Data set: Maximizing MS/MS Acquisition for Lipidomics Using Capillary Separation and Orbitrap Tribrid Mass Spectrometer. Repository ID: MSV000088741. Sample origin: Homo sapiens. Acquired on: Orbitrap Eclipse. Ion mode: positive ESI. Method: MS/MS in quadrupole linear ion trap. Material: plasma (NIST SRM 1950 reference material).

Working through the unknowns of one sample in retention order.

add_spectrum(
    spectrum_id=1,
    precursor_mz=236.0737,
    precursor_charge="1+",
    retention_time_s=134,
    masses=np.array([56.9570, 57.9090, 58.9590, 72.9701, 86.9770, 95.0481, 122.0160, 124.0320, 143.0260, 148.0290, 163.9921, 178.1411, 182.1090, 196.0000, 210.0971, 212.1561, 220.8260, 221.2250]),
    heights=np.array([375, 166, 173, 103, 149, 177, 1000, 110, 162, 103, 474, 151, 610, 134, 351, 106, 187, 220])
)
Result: Ion formula C12H14NO2S+; adduct and structure open. This scan alone may not settle the call. Much of the strong signal is not assigned to this ion.

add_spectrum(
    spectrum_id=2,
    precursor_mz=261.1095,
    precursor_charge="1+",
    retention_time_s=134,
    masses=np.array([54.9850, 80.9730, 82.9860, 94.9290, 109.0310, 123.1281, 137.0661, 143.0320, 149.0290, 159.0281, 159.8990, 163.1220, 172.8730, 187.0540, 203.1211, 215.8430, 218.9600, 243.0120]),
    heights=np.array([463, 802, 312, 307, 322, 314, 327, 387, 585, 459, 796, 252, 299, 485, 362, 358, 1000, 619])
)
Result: Unassigned.

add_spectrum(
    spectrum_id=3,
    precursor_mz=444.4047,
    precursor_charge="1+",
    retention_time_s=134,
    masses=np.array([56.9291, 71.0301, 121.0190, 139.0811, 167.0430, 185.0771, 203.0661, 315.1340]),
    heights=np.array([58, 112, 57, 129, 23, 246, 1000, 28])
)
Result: Ion formula C26H54NO4+; adduct and structure open. This scan alone may not settle the call. Much of the strong signal is not assigned to this ion.

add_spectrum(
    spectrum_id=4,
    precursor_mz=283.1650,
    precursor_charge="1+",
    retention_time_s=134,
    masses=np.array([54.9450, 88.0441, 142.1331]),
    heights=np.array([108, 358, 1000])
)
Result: Tentative composition C14H23N2O4+. This scan alone may not settle the call. Much of the strong signal is not assigned to this ion.

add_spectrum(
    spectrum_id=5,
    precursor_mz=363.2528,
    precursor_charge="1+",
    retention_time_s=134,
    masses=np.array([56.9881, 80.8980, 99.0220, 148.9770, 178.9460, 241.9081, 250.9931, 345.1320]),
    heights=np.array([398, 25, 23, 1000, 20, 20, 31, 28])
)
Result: Ion formula C22H35O4+; adduct and structure open. This scan alone may not settle the call. Much of the strong signal is not assigned to this ion.

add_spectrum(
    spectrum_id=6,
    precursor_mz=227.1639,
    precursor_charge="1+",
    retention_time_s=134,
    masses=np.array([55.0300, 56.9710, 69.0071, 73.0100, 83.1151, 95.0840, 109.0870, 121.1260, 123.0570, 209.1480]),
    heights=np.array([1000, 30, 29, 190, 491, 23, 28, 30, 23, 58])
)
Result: Ion formula C13H23O3+; adduct and structure open. This scan alone may not settle the call. Much of the strong signal is not assigned to this ion.

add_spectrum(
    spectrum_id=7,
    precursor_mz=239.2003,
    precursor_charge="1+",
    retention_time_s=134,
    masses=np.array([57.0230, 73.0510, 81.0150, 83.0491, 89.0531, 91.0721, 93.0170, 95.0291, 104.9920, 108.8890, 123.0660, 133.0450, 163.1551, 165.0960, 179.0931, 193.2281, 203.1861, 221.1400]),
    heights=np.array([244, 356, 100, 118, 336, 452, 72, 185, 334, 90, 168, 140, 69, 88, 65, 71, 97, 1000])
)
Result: No annotation.

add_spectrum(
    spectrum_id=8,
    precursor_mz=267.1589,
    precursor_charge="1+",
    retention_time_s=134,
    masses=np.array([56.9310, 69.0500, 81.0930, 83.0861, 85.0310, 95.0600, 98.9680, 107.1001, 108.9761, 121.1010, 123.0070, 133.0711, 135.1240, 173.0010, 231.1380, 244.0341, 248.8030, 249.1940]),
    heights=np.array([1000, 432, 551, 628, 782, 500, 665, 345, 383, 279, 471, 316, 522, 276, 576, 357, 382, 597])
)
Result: Tentative composition C15H23O4+. Much of the strong signal is not assigned to this ion.

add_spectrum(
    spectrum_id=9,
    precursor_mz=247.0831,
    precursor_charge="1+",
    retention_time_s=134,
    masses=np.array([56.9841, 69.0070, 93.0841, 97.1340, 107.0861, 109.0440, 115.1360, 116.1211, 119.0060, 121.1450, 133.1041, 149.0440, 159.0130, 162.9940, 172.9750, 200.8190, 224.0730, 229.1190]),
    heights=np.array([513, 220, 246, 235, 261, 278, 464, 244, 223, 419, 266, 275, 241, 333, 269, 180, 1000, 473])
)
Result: No annotation.

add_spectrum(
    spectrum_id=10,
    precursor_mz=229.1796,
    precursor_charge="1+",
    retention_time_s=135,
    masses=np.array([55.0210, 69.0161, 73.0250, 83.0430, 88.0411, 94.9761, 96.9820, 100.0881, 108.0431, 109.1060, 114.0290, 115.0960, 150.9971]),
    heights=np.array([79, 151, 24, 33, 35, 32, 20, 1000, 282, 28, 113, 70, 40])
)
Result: Tentative composition C13H25O3+. Estimated probability 0.85.

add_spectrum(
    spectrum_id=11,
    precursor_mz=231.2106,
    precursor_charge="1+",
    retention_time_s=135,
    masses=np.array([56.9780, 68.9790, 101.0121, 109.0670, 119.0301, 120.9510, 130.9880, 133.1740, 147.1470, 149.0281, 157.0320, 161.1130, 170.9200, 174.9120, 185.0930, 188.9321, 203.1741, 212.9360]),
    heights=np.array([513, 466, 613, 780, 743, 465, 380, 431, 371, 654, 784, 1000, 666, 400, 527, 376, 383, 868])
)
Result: Not annotated.

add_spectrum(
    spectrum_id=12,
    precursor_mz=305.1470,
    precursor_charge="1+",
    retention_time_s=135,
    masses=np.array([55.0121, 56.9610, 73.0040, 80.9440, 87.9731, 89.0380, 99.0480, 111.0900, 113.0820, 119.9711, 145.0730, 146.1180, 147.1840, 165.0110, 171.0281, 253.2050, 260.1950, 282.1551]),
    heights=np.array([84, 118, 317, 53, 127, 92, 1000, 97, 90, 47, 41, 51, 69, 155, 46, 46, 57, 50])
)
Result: Tentative composition C14H22N2NaO4+. Another ion of the same compound would help confirm this. Much of the strong signal is not assigned to this ion.

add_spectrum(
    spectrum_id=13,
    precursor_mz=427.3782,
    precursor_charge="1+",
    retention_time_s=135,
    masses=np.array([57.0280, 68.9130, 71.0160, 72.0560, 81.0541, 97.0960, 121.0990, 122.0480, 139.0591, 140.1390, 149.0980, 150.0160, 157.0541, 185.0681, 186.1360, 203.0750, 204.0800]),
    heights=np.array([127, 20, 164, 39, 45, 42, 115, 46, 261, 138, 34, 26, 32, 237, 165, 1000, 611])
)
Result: Ion formula C26H51O4+; adduct and structure open. This scan alone may not settle the call. Much of the strong signal is not assigned to this ion.

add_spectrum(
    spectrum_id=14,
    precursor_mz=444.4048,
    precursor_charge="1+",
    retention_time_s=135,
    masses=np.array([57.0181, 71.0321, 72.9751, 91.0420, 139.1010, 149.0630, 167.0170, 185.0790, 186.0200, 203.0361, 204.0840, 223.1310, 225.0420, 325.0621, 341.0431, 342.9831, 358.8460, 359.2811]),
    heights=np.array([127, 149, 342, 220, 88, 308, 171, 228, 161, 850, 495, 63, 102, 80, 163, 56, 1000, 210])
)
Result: Ion formula C26H54NO4+; adduct and structure open. This scan alone may not settle the call. Much of the strong signal is not assigned to this ion.

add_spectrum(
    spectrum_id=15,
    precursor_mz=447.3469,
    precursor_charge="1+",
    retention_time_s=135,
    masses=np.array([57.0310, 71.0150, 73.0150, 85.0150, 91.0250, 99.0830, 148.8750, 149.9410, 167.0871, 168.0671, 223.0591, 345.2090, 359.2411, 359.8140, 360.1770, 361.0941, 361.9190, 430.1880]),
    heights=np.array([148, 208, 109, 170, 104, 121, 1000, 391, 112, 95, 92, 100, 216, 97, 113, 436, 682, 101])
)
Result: Tentative composition C28H47O4+. Much of the strong signal is not assigned to this ion.

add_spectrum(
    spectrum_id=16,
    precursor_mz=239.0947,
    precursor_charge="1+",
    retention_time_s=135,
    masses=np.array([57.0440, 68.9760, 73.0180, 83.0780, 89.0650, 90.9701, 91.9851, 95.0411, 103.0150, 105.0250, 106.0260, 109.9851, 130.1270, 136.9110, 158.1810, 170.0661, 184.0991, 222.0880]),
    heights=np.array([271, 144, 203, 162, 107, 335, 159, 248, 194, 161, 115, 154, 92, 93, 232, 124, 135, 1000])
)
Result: Not annotated.

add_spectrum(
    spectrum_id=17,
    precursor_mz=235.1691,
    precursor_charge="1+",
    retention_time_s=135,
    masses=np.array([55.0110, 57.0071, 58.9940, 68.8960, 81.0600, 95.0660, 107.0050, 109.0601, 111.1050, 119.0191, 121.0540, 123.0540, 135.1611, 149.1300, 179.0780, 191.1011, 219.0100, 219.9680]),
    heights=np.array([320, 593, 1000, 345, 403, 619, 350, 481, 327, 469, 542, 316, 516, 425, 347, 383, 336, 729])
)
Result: Tentative composition C15H23O2+. Much of the strong signal is not assigned to this ion.

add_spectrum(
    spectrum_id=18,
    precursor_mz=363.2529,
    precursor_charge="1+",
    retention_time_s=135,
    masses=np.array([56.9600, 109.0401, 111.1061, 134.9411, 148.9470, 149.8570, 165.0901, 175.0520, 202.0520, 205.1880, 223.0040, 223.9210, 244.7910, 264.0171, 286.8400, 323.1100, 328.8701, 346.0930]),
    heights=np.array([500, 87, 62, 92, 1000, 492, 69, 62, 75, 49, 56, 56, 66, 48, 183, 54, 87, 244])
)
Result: Tentative composition C22H35O4+. Much of the strong signal is not assigned to this ion.

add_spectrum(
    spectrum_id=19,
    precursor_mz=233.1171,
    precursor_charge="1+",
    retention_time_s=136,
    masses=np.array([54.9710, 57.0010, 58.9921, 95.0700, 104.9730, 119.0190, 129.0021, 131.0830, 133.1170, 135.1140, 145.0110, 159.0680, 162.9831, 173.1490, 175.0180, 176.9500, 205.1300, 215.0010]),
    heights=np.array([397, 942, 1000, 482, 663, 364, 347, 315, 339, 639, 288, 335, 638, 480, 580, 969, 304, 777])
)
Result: Tentative composition C14H17O3+. Another ion of the same compound would help confirm this. Much of the strong signal is not assigned to this ion.

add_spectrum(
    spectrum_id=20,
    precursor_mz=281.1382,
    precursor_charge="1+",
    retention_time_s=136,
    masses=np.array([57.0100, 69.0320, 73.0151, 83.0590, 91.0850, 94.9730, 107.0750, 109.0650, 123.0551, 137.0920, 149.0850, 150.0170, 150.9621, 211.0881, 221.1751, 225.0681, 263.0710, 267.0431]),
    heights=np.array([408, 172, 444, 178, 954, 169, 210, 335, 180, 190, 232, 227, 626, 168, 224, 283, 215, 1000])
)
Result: No confident match or formula.

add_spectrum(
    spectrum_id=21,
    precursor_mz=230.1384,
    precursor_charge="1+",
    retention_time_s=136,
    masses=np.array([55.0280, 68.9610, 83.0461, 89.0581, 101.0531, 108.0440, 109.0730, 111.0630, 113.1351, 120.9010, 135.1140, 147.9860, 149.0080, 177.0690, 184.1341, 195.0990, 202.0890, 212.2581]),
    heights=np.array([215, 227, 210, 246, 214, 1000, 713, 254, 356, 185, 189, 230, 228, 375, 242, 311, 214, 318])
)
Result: Tentative composition C11H20NO4+. Much of the strong signal is not assigned to this ion.

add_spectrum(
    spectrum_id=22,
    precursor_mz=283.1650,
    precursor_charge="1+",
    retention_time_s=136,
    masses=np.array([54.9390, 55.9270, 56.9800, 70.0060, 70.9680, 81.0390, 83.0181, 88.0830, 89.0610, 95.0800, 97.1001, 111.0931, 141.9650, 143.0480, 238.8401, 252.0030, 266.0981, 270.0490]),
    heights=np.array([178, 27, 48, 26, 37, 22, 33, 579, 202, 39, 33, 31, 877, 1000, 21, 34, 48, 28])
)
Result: Tentative composition C14H23N2O4+. This scan alone may not settle the call. Much of the strong signal is not assigned to this ion.

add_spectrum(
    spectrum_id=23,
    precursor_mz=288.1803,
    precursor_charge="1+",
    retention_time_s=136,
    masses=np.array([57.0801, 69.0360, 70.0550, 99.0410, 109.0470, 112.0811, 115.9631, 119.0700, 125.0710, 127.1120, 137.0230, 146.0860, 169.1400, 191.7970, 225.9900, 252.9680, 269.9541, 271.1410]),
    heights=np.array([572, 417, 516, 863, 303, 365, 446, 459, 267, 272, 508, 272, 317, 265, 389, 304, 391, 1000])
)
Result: Tentative composition C14H26NO5+. Much of the strong signal is not assigned to this ion.

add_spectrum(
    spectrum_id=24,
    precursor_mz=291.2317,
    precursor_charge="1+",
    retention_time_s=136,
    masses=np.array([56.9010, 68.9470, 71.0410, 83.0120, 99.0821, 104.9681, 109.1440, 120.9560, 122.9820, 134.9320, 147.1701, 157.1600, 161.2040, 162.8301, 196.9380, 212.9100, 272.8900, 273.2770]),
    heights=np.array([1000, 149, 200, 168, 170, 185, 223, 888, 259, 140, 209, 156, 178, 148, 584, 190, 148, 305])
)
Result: Tentative composition C19H31O2+. Much of the strong signal is not assigned to this ion.

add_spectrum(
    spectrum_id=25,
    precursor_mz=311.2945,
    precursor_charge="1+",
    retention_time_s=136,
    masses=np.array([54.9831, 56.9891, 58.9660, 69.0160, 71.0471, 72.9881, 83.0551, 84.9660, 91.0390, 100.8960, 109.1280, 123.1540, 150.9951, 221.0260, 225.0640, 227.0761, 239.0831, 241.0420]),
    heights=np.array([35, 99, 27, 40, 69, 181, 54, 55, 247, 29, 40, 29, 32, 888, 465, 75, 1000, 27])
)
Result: Tentative composition C20H39O2+. Much of the strong signal is not assigned to this ion.
